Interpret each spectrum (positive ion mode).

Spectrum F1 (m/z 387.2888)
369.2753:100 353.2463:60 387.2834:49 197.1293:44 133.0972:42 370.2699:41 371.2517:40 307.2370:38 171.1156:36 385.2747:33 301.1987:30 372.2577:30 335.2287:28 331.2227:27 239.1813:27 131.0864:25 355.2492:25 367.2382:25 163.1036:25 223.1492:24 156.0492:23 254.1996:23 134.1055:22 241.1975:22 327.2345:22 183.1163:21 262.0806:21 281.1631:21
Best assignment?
Best ion formula, uncertain: C25H39O3+. Much of the strong signal is not assigned to this ion. RT 6.0 min.

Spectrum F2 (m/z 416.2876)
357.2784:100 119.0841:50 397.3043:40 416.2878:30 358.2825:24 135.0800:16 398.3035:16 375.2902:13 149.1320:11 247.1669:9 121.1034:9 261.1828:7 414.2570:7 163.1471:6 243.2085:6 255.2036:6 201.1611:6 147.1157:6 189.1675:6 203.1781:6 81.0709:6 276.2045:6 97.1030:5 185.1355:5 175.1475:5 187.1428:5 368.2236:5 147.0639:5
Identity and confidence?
By mass alone: 163.1471 C12H19+, 149.1320 C11H17+, 147.1157 C11H15+. Formula: undetermined. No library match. RT 6.8 min.

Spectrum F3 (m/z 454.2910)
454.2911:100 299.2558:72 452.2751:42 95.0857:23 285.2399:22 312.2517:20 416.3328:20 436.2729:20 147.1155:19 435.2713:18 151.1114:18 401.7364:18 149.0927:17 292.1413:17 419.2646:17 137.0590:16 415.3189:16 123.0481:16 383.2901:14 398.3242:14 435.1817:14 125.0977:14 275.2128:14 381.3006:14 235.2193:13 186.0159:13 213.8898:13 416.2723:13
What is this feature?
By mass alone: 147.1155 C11H15+, 95.0857 C7H11+. Formula candidates: C21H45NO7P+, score 0.10. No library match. RT 7.0 min.

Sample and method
Source: Mus musculus
Mass spectrometer: maXis
Preparation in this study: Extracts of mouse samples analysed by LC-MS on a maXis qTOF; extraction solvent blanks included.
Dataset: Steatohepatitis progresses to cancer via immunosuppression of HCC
